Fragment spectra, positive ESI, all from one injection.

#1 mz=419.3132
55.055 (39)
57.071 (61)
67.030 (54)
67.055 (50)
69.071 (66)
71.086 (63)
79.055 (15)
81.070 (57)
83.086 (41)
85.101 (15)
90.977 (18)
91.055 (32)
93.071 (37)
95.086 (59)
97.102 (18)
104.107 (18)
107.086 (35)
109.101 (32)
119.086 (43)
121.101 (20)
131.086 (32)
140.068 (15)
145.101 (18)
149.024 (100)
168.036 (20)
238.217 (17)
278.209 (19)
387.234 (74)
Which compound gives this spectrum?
Ion C24H44NaO4+, likely [M+Na]+ of C24H44O4; structure open. A better scan would help confirm this. Observed at 2123 s.
Fragment ions: 145.101: C11H13+ | 131.086: C10H11+ | 121.101: C9H13+ | 119.086: C9H11+ | 109.101: C8H13+ | 107.086: C8H11+ | 97.102: C7H13+ | 95.086: C7H11+ | 93.071: C7H9+ | 91.055: C7H7+ | 85.101: C6H13+ | 83.086: C6H11+ | 81.070: C6H9+ | 79.055: C6H7+ | 71.086: C5H11+ | 69.071: C5H9+ | 67.055: C5H7+ | 57.071: C4H9+ | 55.055: C4H7+

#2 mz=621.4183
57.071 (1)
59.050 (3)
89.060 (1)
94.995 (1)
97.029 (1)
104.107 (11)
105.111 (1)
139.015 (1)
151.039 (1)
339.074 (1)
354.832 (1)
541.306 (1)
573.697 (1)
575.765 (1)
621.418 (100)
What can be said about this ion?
Ion formula C30H62NaO11+; adduct and structure open. This ion alone may not settle the call. Observed at 2124 s.

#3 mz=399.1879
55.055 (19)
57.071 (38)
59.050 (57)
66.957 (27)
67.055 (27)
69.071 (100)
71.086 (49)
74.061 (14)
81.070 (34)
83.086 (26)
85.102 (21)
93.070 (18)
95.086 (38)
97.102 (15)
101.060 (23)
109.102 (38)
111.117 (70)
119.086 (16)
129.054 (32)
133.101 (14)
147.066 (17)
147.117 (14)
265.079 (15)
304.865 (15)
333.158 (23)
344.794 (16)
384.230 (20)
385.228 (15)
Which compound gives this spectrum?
By mass alone: 147.117 C11H15+, 147.066 C6H11O4+, 133.101 C10H13+, 119.086 C9H11+, 111.117 C8H15+, 109.102 C8H13+, 101.060 C5H9O2+, 97.102 C7H13+, 95.086 C7H11+, 93.070 C7H9+, 85.102 C6H13+, 83.086 C6H11+, 81.070 C6H9+, 74.061 C3H8NO+, 71.086 C5H11+, 69.071 C5H9+, 67.055 C5H7+. Observed at 2121 s.

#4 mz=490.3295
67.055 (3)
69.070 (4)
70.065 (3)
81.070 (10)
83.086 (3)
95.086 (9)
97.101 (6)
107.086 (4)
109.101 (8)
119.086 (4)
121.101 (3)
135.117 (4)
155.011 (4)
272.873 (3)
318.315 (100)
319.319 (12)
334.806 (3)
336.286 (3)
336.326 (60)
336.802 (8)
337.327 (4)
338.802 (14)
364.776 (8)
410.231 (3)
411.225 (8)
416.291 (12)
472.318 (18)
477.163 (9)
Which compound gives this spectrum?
A weak lead: LPE O-20:3, C25H48NO6P, [M+H]+. Observed at 2126 s.
Fragment ions: 472.318: C25H47NO5P+ (H2O lost) | 318.315: C22H40N+ (C3H9O6P lost) | 109.101: C8H13+ | 97.101: C7H13+ | 95.086: C7H11+ | 81.070: C6H9+ | 69.070: C5H9+

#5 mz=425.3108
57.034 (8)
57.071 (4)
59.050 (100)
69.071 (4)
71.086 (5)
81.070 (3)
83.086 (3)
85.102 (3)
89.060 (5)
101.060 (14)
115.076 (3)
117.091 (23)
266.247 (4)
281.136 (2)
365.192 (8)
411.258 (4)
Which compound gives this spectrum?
[M+H]+ of C21H44O8, probably PPG (7), CC(O)COC(C)COC(C)COC(C)COC(C)COC(C)COC(C)CO. Observed at 2129 s.
Ranked candidates for C21H44O8 [M+H]+: 0.70 PPG (7), CC(O)COC(C)COC(C)COC(C)COC(C)COC(C)COC(C)CO | 0.30 not listed
Fragment ions: 117.091: C6H13O2+ | 101.060: C5H9O2+ | 89.060: C4H9O2+ (piece *COC(C)CO) | 71.086: C5H11+ | 69.071: C5H9+ | 59.050: C3H7O+ | 57.071: C4H9+ | 57.034: C3H5O+

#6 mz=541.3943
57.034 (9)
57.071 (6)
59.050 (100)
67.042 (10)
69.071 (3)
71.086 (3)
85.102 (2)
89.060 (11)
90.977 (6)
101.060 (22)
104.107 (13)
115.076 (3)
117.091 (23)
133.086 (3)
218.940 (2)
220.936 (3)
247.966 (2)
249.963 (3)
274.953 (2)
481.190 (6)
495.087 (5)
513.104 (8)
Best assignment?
Tentatively PPG (9), CC(O)COC(C)COC(C)COC(C)COC(C)COC(C)COC(C)COC(C)COC(C)CO (C27H56O10, [M+H]+). Class: Organooxygen compounds. Observed at 2127 s.
Ranked candidates for C27H56O10 [M+H]+: 0.60 PPG (9), CC(O)COC(C)COC(C)COC(C)COC(C)COC(C)COC(C)COC(C)COC(C)CO | 0.40 not listed
Fragment ions: 117.091: C6H13O2+ | 101.060: C5H9O2+ | 89.060: C4H9O2+ | 59.050: C3H7O+ | 57.071: C4H9+ | 57.034: C3H5O+

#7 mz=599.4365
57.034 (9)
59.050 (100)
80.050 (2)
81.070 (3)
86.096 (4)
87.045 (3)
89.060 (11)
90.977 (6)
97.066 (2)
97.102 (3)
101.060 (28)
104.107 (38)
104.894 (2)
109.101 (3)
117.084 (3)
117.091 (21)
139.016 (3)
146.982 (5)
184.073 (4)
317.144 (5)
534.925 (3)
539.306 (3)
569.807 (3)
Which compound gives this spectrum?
[M+H]+ of C30H62O11; a weak lead is CC(O)COC(C)COC(C)COC(C)COC(C)COCC(C)OCC(C)OCC(C)OCC(C)OCC(C)O or something close to it. Observed at 2123 s.
Ranked candidates for C30H62O11 [M+H]+: 0.30 PPG (10), CC(O)COC(C)COC(C)COC(C)COC(C)COC(C)COC(C)COC(C)COC(C)COC(C)CO | 0.09 CC(O)COC(C)COC(C)COC(C)COC(C)COCC(C)OCC(C)OCC(C)OCC(C)OCC(C)O | 0.61 not listed
Fragment ions: 317.144: C11H25O10+ | 117.091: C6H13O2+ | 101.060: C5H9O2+ | 89.060: C4H9O2+ | 59.050: C3H7O+ | 57.034: C3H5O+

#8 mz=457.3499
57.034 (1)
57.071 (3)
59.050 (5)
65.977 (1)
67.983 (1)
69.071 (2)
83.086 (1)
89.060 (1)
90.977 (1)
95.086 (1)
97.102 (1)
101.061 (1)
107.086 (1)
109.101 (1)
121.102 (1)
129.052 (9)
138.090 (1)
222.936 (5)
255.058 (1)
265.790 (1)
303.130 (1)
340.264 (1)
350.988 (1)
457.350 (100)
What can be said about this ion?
By mass alone: 121.102 C9H13+, 109.101 C8H13+, 107.086 C8H11+, 95.086 C7H11+, 89.060 C4H9O2+, 83.086 C6H11+, 69.071 C5H9+, 57.071 C4H9+, 57.034 C3H5O+. Observed at 2128 s.

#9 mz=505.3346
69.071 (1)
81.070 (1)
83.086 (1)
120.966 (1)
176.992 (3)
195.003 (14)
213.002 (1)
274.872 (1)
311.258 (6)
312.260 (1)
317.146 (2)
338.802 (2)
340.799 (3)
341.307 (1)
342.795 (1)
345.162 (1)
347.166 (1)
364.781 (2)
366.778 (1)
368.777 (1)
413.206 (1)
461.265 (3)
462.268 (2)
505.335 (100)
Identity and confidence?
Ion formula C24H50NaO9+; adduct and structure open. This ion alone may not settle the call. Observed at 2125 s.

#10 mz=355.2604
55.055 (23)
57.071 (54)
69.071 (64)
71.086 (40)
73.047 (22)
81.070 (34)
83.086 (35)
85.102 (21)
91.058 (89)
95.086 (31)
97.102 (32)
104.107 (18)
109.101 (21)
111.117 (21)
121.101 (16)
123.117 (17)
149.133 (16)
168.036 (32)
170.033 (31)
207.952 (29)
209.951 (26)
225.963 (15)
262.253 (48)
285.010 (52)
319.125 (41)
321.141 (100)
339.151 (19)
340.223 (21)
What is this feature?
By mass alone: 149.133 C11H17+, 123.117 C9H15+, 121.101 C9H13+, 111.117 C8H15+, 109.101 C8H13+, 104.107 C5H14NO+, 97.102 C7H13+, 95.086 C7H11+, 85.102 C6H13+, 83.086 C6H11+, 81.070 C6H9+, 71.086 C5H11+, 69.071 C5H9+, 55.055 C4H7+. Observed at 2120 s.

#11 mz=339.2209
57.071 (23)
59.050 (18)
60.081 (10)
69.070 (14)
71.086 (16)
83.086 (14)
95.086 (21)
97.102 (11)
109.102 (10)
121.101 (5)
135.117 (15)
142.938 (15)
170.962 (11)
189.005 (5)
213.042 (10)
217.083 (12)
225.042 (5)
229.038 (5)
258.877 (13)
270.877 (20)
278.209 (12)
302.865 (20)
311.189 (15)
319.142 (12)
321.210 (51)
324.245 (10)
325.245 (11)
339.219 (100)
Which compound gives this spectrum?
By mass alone: 135.117 C10H15+, 121.101 C9H13+, 109.102 C8H13+, 97.102 C7H13+, 95.086 C7H11+, 83.086 C6H11+, 71.086 C5H11+, 69.070 C5H9+, 60.081 C3H10N+. Observed at 2124 s.

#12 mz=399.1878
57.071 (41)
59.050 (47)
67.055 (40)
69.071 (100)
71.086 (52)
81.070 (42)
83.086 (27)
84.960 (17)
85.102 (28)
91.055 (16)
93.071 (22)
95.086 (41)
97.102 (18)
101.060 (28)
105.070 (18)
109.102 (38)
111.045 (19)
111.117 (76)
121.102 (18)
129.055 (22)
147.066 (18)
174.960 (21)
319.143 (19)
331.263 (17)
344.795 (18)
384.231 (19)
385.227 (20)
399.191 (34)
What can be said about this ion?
By mass alone: 147.066 C6H11O4+, 129.055 C6H9O3+, 121.102 C9H13+, 111.117 C8H15+, 111.045 C6H7O2+, 109.102 C8H13+, 105.070 C8H9+, 101.060 C5H9O2+, 97.102 C7H13+, 95.086 C7H11+, 93.071 C7H9+, 85.102 C6H13+, 83.086 C6H11+, 81.070 C6H9+, 71.086 C5H11+, 69.071 C5H9+, 67.055 C5H7+. Observed at 2127 s.

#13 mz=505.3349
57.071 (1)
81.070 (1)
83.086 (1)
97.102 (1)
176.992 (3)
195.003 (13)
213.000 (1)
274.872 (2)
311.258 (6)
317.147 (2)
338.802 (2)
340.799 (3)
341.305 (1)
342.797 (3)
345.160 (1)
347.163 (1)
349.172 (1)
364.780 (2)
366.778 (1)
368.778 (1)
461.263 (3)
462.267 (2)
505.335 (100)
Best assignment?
Tentative composition C24H50NaO9+. This ion alone may not settle the call. Observed at 2120 s.

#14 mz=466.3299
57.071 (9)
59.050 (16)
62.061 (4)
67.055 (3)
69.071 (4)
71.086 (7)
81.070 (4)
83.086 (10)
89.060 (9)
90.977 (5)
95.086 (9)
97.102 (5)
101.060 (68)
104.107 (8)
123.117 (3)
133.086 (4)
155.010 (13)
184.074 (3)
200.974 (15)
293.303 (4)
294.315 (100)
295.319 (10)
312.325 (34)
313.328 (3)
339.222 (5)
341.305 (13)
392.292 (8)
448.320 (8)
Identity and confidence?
Ion C23H49NO6P+, likely [M+H]+ of C23H48NO6P; structure open. Class: Glycerophospholipids. Observed at 2128 s.
Fragment ions: 448.320: C23H47NO5P+ (H2O lost) | 341.305: C21H41O3+ (C2H8NO3P lost) | 294.315: C20H40N+ (C3H9O6P lost) | 155.010: C3H8O5P+ | 104.107: C5H14NO+ | 101.060: C5H9O2+ | 97.102: C7H13+ | 95.086: C7H11+ | 83.086: C6H11+ | 81.070: C6H9+ | 71.086: C5H11+ | 69.071: C5H9+ | 59.050: C3H7O+ | 57.071: C4H9+

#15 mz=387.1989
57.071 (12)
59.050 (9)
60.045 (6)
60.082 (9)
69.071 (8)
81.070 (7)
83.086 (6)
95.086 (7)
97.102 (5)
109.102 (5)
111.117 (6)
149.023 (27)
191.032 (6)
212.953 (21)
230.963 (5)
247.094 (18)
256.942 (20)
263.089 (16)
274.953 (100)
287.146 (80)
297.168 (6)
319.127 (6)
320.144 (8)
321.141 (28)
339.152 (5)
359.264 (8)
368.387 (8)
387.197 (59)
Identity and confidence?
By mass alone: 149.023 C8H5O3+, 111.117 C8H15+, 109.102 C8H13+, 95.086 C7H11+, 83.086 C6H11+, 81.070 C6H9+, 69.071 C5H9+, 60.045 C2H6NO+, 57.071 C4H9+. Observed at 2122 s.

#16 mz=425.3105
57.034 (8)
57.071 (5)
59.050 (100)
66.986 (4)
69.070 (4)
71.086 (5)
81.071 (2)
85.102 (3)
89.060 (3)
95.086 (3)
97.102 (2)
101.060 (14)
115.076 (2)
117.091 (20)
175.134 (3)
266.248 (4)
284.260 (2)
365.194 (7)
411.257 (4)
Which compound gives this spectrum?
[M+H]+ of C21H44O8, probably PPG (7), CC(O)COC(C)COC(C)COC(C)COC(C)COC(C)COC(C)CO. Observed at 2123 s.
Ranked candidates for C21H44O8 [M+H]+: 0.71 PPG (7), CC(O)COC(C)COC(C)COC(C)COC(C)COC(C)COC(C)CO | 0.29 not listed
Fragment ions: 117.091: C6H13O2+ | 101.060: C5H9O2+ | 71.086: C5H11+ | 59.050: C3H7O+ | 57.071: C4H9+ | 57.034: C3H5O+

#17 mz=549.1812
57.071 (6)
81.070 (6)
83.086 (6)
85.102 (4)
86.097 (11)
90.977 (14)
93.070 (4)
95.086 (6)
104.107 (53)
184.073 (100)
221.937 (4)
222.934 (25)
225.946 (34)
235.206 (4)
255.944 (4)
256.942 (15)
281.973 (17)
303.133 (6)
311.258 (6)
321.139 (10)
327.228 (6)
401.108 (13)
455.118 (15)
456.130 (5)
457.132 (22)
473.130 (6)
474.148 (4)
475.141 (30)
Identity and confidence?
By mass alone: 104.107 C5H14NO+, 95.086 C7H11+, 86.097 C5H12N+, 83.086 C6H11+, 81.070 C6H9+. Observed at 2123 s.

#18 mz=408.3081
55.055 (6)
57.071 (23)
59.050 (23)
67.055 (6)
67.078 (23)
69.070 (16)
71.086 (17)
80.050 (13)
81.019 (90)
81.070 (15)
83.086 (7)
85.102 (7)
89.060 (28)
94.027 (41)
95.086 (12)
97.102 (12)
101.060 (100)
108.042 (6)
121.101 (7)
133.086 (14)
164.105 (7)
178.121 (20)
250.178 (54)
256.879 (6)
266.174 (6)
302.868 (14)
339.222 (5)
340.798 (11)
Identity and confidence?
By mass alone: 133.086 C6H13O3+, 121.101 C9H13+, 101.060 C5H9O2+, 97.102 C7H13+, 95.086 C7H11+, 89.060 C4H9O2+, 85.102 C6H13+, 83.086 C6H11+, 81.070 C6H9+, 80.050 C5H6N+, 71.086 C5H11+, 69.070 C5H9+, 67.055 C5H7+, 57.071 C4H9+. Observed at 2122 s.

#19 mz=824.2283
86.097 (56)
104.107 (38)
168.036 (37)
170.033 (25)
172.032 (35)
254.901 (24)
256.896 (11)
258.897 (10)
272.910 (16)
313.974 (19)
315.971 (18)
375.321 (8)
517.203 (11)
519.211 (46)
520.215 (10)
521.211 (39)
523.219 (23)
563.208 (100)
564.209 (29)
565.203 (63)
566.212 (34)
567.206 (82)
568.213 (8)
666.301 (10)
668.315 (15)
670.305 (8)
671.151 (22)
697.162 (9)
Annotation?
By mass alone: 104.107 C5H14NO+, 86.097 C5H12N+. Observed at 2124 s.

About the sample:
Source: Bathymodiolus puteoserpentis
Acquired on: Q Exactive
Preparation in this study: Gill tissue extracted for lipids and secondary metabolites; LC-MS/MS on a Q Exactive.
Material: gill tissue
Dataset: Bathymodiolus comp
Tags: metabolomics
